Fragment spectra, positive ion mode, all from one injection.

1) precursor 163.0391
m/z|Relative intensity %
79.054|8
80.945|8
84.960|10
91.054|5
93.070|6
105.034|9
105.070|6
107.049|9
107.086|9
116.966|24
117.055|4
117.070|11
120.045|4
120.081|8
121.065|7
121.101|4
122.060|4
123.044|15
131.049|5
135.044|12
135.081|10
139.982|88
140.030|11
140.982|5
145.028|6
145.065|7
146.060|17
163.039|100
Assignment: The ion is C9H7O3+. A better scan would help confirm this. Eluted at 106 s.

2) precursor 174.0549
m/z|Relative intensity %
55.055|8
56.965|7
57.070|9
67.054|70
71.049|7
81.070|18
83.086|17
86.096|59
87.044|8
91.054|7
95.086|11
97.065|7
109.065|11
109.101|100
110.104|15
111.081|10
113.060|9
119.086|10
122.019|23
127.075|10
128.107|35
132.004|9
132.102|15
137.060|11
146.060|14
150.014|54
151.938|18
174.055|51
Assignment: Best ion formula, uncertain: C10H8NO2+. The call may need more than this one scan. Much of the strong signal is not assigned to this ion. Eluted at 129 s.

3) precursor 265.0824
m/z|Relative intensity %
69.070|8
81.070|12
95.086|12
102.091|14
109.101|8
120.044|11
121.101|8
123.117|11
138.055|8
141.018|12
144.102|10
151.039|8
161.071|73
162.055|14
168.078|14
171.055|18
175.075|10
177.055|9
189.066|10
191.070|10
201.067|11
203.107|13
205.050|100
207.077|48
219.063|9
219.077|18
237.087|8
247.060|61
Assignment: Precursor loses CH2O2 to 219.077, CH2O2 + H2O to 201.067. Low-mass fragments fit 141.018 C6H5O4+, 138.055 C7H8NO2+, 123.117 C9H15+, 109.101 C8H13+, 95.086 C7H11+, 81.070 C6H9+, 69.070 C5H9+. Eluted at 159 s.

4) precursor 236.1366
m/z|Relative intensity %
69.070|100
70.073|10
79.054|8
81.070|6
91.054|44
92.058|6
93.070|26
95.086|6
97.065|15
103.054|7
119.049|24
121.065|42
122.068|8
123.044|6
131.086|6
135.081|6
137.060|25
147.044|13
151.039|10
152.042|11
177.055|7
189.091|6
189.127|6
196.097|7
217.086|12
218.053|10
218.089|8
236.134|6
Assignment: The ion is C14H19O3+. What was isolated is the M+1 isotope of that ion. Eluted at 179 s.

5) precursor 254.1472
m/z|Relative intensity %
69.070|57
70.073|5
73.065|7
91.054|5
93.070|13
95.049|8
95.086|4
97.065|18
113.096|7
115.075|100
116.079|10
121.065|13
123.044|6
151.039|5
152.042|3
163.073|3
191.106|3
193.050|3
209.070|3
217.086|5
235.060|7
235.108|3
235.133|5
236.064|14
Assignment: Low-mass fragments fit 115.075 C6H11O2+, 113.096 C7H13O+, 97.065 C6H9O+, 73.065 C4H9O+, 69.070 C5H9+. Eluted at 179 s.

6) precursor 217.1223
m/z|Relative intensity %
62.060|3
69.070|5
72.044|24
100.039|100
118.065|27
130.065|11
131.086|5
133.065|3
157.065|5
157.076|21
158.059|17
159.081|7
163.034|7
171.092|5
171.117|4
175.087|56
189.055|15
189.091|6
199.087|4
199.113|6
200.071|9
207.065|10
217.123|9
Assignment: Best ion formula, uncertain: C14H17O2+. Much of the strong signal is not assigned to this ion. Eluted at 180 s.

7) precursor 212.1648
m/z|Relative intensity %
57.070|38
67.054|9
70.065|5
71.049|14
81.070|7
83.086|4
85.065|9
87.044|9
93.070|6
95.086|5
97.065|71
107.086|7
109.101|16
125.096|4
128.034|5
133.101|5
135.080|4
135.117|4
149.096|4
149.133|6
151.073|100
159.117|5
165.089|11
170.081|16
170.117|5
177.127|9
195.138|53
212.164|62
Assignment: The ion is C12H22NO2+. Eluted at 184 s.
Annotated peaks: 57.070 C4H9+; 67.054 C5H7+; 70.065 C4H8N+; 71.049 C4H7O+; 81.070 C6H9+; 83.086 C6H11+; 85.065 C5H9O+; 87.044 C4H7O2+; 93.070 C7H9+; 95.086 C7H11+; 97.065 C6H9O+; 107.086 C8H11+; 109.101 C8H13+; 133.101 C10H13+; 135.080 C9H11O+; 135.117 C10H15+; 149.133 C11H17+; 159.117 C12H15+; 170.117 C9H16NO2+; 177.127 C12H17O+; 195.138 C12H19O2+; 212.164 C12H22NO2+ precursor

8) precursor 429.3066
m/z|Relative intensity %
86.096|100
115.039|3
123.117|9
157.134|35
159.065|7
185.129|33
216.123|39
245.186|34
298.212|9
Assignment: Ion C21H41N4O5+, likely [M+H]+ of C21H40N4O5; structure open. Eluted at 212 s.
Annotated peaks: 86.096 C5H12N+; 123.117 C9H15+; 157.134 C8H17N2O+; 159.065 C7H11O4+; 185.129 C9H17N2O2+; 216.123 C10H18NO4+; 245.186 C12H25N2O3+; 298.212 C15H28N3O3+

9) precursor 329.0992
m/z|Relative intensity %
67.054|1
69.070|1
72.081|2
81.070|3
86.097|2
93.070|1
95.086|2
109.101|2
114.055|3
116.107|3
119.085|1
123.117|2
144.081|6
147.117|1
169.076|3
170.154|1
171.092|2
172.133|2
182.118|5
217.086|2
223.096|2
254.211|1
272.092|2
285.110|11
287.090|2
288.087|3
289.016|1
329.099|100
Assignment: Precursor loses C2H2O to 287.090, CO2 to 285.110. Low-mass fragments fit 147.117 C11H15+, 144.081 C10H10N+, 123.117 C9H15+, 119.085 C9H11+, 116.107 C6H14NO+, 114.055 C5H8NO2+, 109.101 C8H13+, 95.086 C7H11+, 93.070 C7H9+, 86.097 C5H12N+, 81.070 C6H9+, 72.081 C4H10N+, 69.070 C5H9+, 67.054 C5H7+. Often a marker: 86.097 (leucine or isoleucine immonium); isomers are possible. Eluted at 213 s.

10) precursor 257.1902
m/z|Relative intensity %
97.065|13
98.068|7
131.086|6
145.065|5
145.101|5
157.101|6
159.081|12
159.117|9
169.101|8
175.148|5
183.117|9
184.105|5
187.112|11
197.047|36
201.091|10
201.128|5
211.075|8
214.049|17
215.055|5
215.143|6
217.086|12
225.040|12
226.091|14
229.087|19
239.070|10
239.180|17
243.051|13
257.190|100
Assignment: Best ion formula, uncertain: C18H25O+. Eluted at 256 s.

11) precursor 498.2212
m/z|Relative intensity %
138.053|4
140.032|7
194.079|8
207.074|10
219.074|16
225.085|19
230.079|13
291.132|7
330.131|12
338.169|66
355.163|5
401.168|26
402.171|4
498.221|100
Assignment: Best ion formula, uncertain: C24H33N3NaO7+. Eluted at 259 s.
Annotated peaks: 138.053 C5H9NNaO2+; 140.032 C4H7NNaO3+; 194.079 C8H13NNaO3+; 207.074 C8H12N2NaO3+; 219.074 C9H12N2NaO3+; 225.085 C8H14N2NaO4+; 230.079 C11H13NNaO3+; 291.132 C13H20N2NaO4+; 330.131 C16H21NNaO5+; 338.169 C14H25N3NaO5+; 355.163 C18H24N2NaO4+; 401.168 C19H26N2NaO6+; 498.221 C24H33N3NaO7+ precursor

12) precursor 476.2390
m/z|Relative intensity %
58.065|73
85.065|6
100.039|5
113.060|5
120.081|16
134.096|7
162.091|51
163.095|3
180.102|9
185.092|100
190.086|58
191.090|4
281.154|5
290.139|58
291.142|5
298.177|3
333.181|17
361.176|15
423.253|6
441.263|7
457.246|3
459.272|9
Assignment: Low-mass fragments fit 134.096 C9H12N+, 120.081 C8H10N+, 113.060 C6H9O2+, 85.065 C5H9O+, 58.065 C3H8N+. Often a marker: 120.081 (phenylalanine immonium); isomers are possible. Candidate ion formulas, none certain: C24H34N3O7+, score 0.42. Eluted at 260 s.

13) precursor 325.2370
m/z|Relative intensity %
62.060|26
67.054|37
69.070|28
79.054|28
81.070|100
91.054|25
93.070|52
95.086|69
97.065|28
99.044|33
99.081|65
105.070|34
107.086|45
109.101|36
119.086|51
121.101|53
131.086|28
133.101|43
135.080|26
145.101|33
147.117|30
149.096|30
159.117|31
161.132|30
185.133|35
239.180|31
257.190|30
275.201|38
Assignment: Ion C19H33O4+, likely [M+H]+ of C19H32O4; structure open. Eluted at 278 s.
Annotated peaks: 67.054 C5H7+; 69.070 C5H9+; 79.054 C6H7+; 81.070 C6H9+; 91.054 C7H7+; 93.070 C7H9+; 95.086 C7H11+; 97.065 C6H9O+; 99.044 C5H7O2+; 99.081 C6H11O+; 105.070 C8H9+; 107.086 C8H11+; 109.101 C8H13+; 119.086 C9H11+; 131.086 C10H11+; 133.101 C10H13+; 135.080 C9H11O+; 145.101 C11H13+; 147.117 C11H15+; 149.096 C10H13O+; 159.117 C12H15+; 161.132 C12H17+; 239.180 C18H23+; 257.190 C18H25O+; 275.201 C18H27O2+

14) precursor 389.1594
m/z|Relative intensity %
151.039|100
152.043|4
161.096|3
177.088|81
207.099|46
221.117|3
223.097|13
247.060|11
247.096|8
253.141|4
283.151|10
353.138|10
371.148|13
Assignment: Ion C21H25O7+, likely [M+H]+ of C21H24O7; structure open. Eluted at 279 s.
Possible structures for C21H24O7 [M+H]+ (probability): CC(C)=CCc1c(OC(=O)c2c(C)cc(O)cc2O)cc(CO)c(CO)c1O 10%; not listed 90%
Annotated peaks: 151.039 C8H7O3+; 223.097 C12H15O4+; 247.060 C13H11O5+; 247.096 C14H15O4+; 353.138 C21H21O5+; 371.148 C21H23O6+

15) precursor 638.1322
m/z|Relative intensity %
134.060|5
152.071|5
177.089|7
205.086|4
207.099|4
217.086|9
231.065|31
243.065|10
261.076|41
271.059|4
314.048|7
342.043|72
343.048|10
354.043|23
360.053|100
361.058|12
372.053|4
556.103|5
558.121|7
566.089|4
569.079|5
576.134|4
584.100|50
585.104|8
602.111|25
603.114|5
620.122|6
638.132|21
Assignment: Best ion formula, uncertain: C31H28NO12S+. Another ion of the same compound would help confirm this. Eluted at 304 s.
Annotated peaks: 134.060 C8H8NO+; 152.071 C8H10NO2+; 217.086 C13H13O3+; 231.065 C13H11O4+; 243.065 C14H11O4+; 261.076 C14H13O5+; 314.048 C16H12NO4S+; 342.043 C17H12NO5S+; 354.043 C18H12NO5S+; 360.053 C17H14NO6S+; 372.053 C18H14NO6S+; 558.121 C30H24NO8S+; 584.100 C31H22NO9S+; 602.111 C31H24NO10S+; 620.122 C31H26NO11S+; 638.132 C31H28NO12S+ precursor

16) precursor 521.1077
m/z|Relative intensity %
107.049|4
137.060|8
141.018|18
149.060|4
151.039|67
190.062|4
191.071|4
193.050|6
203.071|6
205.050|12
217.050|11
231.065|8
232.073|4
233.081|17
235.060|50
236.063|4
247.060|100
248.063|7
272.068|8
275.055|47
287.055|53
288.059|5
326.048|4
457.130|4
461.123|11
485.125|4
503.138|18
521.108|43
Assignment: Candidate ion formulas, none certain: C27H21O11+, score 0.83. Assuming C27H21O11+: fragment formulas: 287.055 C15H11O6+, 275.055 C14H11O6+, 247.060 C13H11O5+, 235.060 C12H11O5+, 233.081 C13H13O4+, 231.065 C13H11O4+, 217.050 C12H9O4+, 205.050 C11H9O4+, 203.071 C12H11O3+, 193.050 C10H9O4+, 191.071 C11H11O3+, 151.039 C8H7O3+, 149.060 C9H9O2+, 141.018 C6H5O4+, 137.060 C8H9O2+, 107.049 C7H7O+. Eluted at 307 s.

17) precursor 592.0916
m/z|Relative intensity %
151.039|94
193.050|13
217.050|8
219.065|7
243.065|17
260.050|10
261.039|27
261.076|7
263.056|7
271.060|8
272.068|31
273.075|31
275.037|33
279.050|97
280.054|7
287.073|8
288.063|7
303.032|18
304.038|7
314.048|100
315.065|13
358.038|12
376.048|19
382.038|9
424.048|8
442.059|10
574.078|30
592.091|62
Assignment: Candidate ion formulas, none certain: C23H23NNaO16+, score 0.55; C25H22NO16+, score 0.38. The first would be C23H23NO16 as [M+Na]+. Assuming C23H23NNaO16+: fragments: 442.059 C15H17NNaO13+, 424.048 C15H15NNaO12+, 382.038 C13H13NNaO11+, 376.048 C11H15NNaO12+, 358.038 C11H13NNaO11+, 315.065 C20H11O4+, 314.048 C10H13NNaO9+, 303.032 C9H12NaO10+, 288.063 C16H11NNaO3+, 287.073 C10H16NaO8+, 279.050 C13H11O7+, 275.037 C8H12NaO9+, 273.075 C15H13O5+, 272.068 C16H11NNaO2+, 271.060 C15H11O5+, 263.056 C13H11O6+, 261.076 C14H13O5+, 261.039 C13H9O6+, 243.065 C14H11O4+, 219.065 C12H11O4+, 217.050 C12H9O4+, 193.050 C10H9O4+, 151.039 C8H7O3+. Eluted at 310 s.

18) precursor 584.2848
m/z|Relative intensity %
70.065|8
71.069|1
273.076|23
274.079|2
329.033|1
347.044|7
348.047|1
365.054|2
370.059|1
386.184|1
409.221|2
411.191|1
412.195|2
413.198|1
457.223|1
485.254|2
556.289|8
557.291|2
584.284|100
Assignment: Best ion formula, uncertain: C31H39N5NaO5+. Eluted at 326 s.
Annotated peaks: 70.065 C4H8N+; 273.076 C15H13O5+; 409.221 C21H30N4NaO3+; 412.195 C19H27N5NaO4+; 556.289 C30H39N5NaO4+; 584.284 C31H39N5NaO5+ precursor

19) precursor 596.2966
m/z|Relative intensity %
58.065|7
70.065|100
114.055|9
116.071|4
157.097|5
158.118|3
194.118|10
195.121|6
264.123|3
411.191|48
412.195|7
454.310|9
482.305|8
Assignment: Low-mass fragments fit 157.097 C7H13N2O2+, 114.055 C5H8NO2+, 70.065 C4H8N+, 58.065 C3H8N+. Often a marker: 70.065 (proline immonium); isomers are possible. Eluted at 328 s.

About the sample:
Source: Alternaria
Acquired on: Q Exactive
Preparation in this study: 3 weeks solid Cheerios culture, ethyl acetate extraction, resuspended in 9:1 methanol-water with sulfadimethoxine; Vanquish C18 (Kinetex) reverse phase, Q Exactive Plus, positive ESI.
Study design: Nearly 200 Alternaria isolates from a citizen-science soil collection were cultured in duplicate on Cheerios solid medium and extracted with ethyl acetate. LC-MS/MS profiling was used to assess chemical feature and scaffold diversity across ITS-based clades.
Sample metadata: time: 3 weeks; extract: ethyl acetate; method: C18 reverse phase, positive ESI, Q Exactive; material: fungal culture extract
Dataset: Chemical and Genetic Fungal Diversity
Keywords: LCMS, ALTERNARIA
